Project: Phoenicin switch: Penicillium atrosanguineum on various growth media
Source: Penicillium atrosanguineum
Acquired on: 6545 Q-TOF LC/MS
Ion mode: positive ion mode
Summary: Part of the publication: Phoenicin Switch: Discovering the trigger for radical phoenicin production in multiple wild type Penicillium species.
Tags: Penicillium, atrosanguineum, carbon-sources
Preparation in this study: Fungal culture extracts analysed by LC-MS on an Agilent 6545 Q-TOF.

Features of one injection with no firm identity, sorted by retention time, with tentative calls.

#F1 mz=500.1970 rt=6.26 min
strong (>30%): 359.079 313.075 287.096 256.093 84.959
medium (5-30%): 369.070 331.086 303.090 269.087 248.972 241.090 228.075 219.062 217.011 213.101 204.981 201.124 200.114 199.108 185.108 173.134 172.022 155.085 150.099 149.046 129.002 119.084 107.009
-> Low-mass fragments fit 155.085 C12H11+.

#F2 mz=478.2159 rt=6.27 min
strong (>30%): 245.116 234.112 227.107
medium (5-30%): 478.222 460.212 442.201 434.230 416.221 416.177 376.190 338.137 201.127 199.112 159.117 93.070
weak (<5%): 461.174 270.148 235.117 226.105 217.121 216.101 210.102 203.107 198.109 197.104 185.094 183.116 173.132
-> Low-mass fragments fit 159.117 C12H15+, 93.070 C7H9+.

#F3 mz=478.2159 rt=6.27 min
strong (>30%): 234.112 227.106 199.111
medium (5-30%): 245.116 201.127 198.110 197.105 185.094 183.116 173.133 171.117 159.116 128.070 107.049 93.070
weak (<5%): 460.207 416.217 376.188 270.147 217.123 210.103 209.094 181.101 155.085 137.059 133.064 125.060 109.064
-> Low-mass fragments fit 173.133 C13H17+, 171.117 C13H15+, 93.070 C7H9+. Ranked ion formulas (unconfirmed): C19H38NNaO9P+ 0.16; C23H32N3O8+ 0.09.

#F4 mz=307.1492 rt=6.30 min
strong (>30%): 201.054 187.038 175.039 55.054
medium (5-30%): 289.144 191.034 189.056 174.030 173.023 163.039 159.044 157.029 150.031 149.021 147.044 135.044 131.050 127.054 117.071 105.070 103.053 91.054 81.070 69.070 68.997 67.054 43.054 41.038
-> Tentative composition C15H24NaO5+. This spectrum alone may not be enough to confirm it.

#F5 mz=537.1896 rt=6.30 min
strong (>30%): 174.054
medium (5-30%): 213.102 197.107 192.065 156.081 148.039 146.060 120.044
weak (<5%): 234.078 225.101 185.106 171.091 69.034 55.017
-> Low-mass fragments fit 156.081 C11H10N+. Ranked ion formulas (unconfirmed): C19H34N2NaO14+ 0.11; C21H33N2O14+ 0.10.

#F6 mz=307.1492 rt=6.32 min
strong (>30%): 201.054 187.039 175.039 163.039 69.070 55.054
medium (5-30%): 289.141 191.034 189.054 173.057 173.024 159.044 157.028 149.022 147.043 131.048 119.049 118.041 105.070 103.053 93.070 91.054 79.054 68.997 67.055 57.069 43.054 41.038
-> Low-mass fragments fit 105.070 C8H9+, 103.053 C8H7+, 93.070 C7H9+, 91.054 C7H7+, 79.054 C6H7+, 69.070 C5H9+, 67.055 C5H7+, 57.069 C4H9+, 55.054 C4H7+, 43.054 C3H7+, 41.038 C3H5+.

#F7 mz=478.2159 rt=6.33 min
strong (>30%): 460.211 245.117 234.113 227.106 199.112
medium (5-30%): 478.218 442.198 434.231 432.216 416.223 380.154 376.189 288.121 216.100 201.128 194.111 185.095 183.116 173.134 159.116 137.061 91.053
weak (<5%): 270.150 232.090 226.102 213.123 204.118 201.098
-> Low-mass fragments fit 159.116 C12H15+, 137.061 C8H9O2+.

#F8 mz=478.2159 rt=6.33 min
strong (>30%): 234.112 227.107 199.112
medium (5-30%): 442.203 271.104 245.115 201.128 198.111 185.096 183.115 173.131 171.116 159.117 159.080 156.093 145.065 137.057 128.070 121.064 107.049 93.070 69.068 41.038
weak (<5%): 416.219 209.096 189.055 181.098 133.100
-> Low-mass fragments fit 171.116 C13H15+, 159.117 C12H15+, 93.070 C7H9+, 41.038 C3H5+. Ranked ion formulas (unconfirmed): C19H38NNaO9P+ 0.08.

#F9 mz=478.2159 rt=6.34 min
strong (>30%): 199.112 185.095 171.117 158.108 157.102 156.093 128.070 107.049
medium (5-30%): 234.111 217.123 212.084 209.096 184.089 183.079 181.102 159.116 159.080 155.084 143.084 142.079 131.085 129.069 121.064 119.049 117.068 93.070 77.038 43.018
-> Low-mass fragments fit 171.117 C13H15+, 157.102 C12H13+, 131.085 C10H11+, 93.070 C7H9+, 77.038 C6H5+, 43.018 C2H3O+. Ranked ion formulas (unconfirmed): C19H38NNaO9P+ 0.09.

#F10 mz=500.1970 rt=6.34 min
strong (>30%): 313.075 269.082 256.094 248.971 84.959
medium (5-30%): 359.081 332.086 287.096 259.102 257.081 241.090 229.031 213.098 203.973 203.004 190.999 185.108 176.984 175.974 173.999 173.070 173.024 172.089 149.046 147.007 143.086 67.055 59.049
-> Low-mass fragments fit 143.086 C11H11+, 59.049 C3H7O+.

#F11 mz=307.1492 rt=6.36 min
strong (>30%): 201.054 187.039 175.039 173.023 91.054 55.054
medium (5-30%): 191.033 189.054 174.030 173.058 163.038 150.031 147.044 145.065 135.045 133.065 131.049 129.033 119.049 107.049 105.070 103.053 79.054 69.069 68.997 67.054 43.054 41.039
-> Tentative composition C15H24NaO5+. This spectrum alone may not be enough to confirm it. Confidence 0.50.
Fragment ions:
  41.039 C3H5+
  43.054 C3H7+
  55.054 C4H7+
  67.054 C5H7+
  68.997 C3HO2+
  69.069 C5H9+
  79.054 C6H7+
  91.054 C7H7+
  103.053 C8H7+
  105.070 C8H9+
  107.049 C7H7O+
  119.049 C8H7O+
  129.033 C9H5O+
  131.049 C9H7O+
  133.065 C9H9O+
  135.045 C8H7O2+
  145.065 C10H9O+
  147.044 C9H7O2+
  150.031 C8H6O3+•
  163.038 C9H7O3+
  173.058 C9H10NaO2+

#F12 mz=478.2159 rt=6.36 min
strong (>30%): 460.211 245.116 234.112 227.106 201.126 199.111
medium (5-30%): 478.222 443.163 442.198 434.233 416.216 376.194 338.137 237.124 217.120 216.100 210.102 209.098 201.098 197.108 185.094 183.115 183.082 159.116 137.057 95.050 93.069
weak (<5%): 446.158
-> Neutral losses: 2 H2O to 442.198. Low-mass fragments fit 93.069 C7H9+.

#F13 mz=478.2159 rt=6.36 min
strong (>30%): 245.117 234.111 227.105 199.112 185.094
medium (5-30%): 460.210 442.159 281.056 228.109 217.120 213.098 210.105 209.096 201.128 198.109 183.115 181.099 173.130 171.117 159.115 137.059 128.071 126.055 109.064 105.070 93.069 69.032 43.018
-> Low-mass fragments fit 171.117 C13H15+, 128.071 C6H10NO2+, 105.070 C8H9+, 93.069 C7H9+, 43.018 C2H3O+. Ranked ion formulas (unconfirmed): C19H38NNaO9P+ 0.10.

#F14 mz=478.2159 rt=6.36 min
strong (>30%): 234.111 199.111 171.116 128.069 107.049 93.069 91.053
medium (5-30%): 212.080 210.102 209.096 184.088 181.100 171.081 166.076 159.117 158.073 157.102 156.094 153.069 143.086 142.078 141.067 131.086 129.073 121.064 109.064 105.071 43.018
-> Low-mass fragments fit 171.116 C13H15+, 159.117 C12H15+, 157.102 C12H13+, 143.086 C11H11+, 131.086 C10H11+, 105.071 C8H9+, 93.069 C7H9+, 43.018 C2H3O+.

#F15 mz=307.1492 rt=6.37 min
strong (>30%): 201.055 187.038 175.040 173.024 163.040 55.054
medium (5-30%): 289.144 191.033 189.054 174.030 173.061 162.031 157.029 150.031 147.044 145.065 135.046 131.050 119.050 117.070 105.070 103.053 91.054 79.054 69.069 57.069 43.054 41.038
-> Tentative composition C15H24NaO5+. This spectrum alone may not be enough to confirm it. Confidence 0.69.
Fragment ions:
  41.038 C3H5+
  43.054 C3H7+
  55.054 C4H7+
  57.069 C4H9+
  69.069 C5H9+
  79.054 C6H7+
  91.054 C7H7+
  103.053 C8H7+
  105.070 C8H9+
  117.070 C9H9+
  119.050 C8H7O+
  131.050 C9H7O+
  145.065 C10H9O+
  147.044 C9H7O2+
  150.031 C8H6O3+•
  163.040 C9H7O3+

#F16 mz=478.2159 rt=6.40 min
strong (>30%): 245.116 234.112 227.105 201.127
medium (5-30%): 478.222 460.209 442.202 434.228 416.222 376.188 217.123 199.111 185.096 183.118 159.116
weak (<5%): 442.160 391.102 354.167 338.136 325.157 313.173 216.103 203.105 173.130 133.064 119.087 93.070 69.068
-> Low-mass fragments fit 159.116 C12H15+. Ranked ion formulas (unconfirmed): C19H38NNaO9P+ 0.43.

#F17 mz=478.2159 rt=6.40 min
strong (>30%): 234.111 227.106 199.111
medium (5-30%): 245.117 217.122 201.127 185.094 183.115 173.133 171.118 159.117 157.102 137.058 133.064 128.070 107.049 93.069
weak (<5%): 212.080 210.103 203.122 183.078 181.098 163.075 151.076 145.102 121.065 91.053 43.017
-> Low-mass fragments fit 159.117 C12H15+, 157.102 C12H13+, 93.069 C7H9+.

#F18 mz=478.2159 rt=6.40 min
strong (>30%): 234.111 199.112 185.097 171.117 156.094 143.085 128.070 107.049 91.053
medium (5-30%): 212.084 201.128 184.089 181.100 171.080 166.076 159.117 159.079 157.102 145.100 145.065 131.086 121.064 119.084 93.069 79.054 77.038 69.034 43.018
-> Low-mass fragments fit 171.117 C13H15+, 159.117 C12H15+, 143.085 C11H11+, 131.086 C10H11+, 93.069 C7H9+, 79.054 C6H7+, 77.038 C6H5+, 43.018 C2H3O+.

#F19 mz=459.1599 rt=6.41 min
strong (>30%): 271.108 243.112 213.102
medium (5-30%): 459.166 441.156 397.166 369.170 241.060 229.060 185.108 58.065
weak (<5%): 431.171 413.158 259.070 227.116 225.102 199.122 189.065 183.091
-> Low-mass fragments fit 58.065 C3H8N+. Ranked ion formulas (unconfirmed): C20H31N2O6S2+ 0.16; C23H27N2O6S+ 0.10.
